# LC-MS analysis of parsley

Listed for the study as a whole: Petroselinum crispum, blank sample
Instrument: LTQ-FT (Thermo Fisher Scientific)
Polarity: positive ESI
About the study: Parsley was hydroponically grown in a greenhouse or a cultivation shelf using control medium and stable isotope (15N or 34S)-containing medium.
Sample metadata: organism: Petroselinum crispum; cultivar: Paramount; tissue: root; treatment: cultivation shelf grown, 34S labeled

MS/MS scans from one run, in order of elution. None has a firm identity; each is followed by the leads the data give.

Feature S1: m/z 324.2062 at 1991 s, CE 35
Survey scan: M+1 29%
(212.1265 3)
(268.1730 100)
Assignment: Ion formula probably C20H26N3O+. A better scan would help confirm this. Much of the strong signal is not assigned to this ion.

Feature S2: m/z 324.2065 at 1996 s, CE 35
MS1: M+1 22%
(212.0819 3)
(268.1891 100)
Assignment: Ion formula probably C20H26N3O+. A better scan would help confirm this. Much of the strong signal is not assigned to this ion.

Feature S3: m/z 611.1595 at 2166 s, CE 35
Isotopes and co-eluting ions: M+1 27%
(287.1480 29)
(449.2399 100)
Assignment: The ion is C27H31O16+. A better scan would help confirm this. Much of the strong signal is not assigned to this ion.

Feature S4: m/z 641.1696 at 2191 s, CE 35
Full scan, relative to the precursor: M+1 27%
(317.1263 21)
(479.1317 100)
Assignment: Ion formula probably C28H33O17+. A better scan would help confirm this. Confidence 0.70.
Annotated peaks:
  m/z 479.1317 C26H23O9+ (C2H10O8 lost)
Structure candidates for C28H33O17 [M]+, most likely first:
  Petunidin 3,5-O-diglucoside, COc1cc(-c2[o+]c3cc(O)cc(OC4OC(CO)C(O)C(O)C4O)c3cc2OC2OC(CO)C(O)C(O)C2O)cc(O)c1O (17%)
  other (83%)

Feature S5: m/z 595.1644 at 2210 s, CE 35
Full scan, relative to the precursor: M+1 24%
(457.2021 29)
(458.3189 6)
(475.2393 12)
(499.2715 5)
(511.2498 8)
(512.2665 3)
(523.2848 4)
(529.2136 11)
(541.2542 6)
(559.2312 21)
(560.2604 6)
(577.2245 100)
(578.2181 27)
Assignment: Ion formula probably C27H31O15+. A better scan would help confirm this. Much of the strong signal is not assigned to this ion.

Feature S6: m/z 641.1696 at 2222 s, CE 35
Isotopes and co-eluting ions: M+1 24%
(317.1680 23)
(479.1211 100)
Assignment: Ion formula probably C28H33O17+. A better scan would help confirm this.

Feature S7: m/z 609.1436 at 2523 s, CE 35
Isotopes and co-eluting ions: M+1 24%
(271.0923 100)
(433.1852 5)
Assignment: Ion formula probably C27H29O16+. A better scan would help confirm this. Much of the strong signal is not assigned to this ion.

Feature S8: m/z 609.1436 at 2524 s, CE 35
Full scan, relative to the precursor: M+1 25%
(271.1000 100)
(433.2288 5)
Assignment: Ion formula probably C27H29O16+. A better scan would help confirm this.

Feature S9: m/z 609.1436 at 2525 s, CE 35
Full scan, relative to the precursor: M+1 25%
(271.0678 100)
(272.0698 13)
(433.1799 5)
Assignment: Ion formula probably C27H29O16+. A better scan would help confirm this.

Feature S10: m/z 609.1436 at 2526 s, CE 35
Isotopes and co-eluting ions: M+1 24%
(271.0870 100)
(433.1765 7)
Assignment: Ion formula probably C27H29O16+. A better scan would help confirm this. Much of the strong signal is not assigned to this ion.

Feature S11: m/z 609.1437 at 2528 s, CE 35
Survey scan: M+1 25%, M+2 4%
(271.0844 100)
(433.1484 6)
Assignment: Ion formula probably C27H29O16+. A better scan would help confirm this. Much of the strong signal is not assigned to this ion.

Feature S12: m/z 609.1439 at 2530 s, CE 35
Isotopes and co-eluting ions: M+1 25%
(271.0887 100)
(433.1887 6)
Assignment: Ion formula probably C27H29O16+. A better scan would help confirm this. Much of the strong signal is not assigned to this ion.

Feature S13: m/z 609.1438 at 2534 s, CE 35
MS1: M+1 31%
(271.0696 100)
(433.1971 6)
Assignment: Ion formula probably C27H29O16+. A better scan would help confirm this. Much of the strong signal is not assigned to this ion.

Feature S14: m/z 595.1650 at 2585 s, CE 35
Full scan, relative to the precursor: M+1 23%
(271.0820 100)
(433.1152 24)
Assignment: The ion is C27H31O15+. Confidence 0.93.
Annotated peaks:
  m/z 271.0820 C12H15O7+

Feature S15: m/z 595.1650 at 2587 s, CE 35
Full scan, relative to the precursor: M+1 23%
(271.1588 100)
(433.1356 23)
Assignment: The ion is C27H31O15+. A better scan would help confirm this. Much of the strong signal is not assigned to this ion.

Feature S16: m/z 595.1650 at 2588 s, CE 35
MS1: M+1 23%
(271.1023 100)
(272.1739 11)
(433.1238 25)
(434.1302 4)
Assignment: Ion formula probably C27H31O15+. A better scan would help confirm this. Confidence 0.83.
Annotated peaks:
  m/z 271.1023 C9H19O9+

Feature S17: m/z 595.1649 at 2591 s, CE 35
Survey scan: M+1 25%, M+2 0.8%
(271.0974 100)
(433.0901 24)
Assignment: Ion formula probably C27H31O15+. Confidence 0.63.
Annotated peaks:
  m/z 433.0901 C24H17O8+ (C3H14O7 lost)
  m/z 271.0974 C16H15O4+

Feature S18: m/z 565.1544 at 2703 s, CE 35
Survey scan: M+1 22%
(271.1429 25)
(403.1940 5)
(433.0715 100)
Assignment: Ion formula probably C26H29O14+. A better scan would help confirm this. Much of the strong signal is not assigned to this ion.

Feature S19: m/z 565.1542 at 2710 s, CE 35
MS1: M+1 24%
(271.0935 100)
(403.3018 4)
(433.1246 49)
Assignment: Ion formula probably C26H29O14+. A better scan would help confirm this. Much of the strong signal is not assigned to this ion.

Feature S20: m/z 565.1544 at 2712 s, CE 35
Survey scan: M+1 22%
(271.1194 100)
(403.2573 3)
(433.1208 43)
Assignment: Ion formula probably C26H29O14+. A better scan would help confirm this.

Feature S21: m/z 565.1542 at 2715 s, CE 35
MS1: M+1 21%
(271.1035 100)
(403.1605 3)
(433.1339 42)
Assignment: Ion formula probably C26H29O14+. A better scan would help confirm this. Confidence 0.84.
Annotated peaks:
  m/z 433.1339 C18H25O12+ (C8H4O2 lost)
  m/z 271.1035 C9H19O9+

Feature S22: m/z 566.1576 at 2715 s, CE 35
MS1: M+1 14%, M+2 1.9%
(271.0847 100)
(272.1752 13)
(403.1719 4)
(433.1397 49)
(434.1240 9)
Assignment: Ion formula probably C26H29O14+. The selected precursor is its M+1 isotope peak.

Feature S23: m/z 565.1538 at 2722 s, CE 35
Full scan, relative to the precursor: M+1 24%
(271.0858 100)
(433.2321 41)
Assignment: The ion is C26H29O14+. A better scan would help confirm this. Much of the strong signal is not assigned to this ion.

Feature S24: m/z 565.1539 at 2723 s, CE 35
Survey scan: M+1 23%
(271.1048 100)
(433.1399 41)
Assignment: Ion formula probably C26H29O14+. A better scan would help confirm this.

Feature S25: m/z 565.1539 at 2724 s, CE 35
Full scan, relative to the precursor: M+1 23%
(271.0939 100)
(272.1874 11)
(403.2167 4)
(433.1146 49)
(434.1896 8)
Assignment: Ion formula probably C26H29O14+. A better scan would help confirm this.
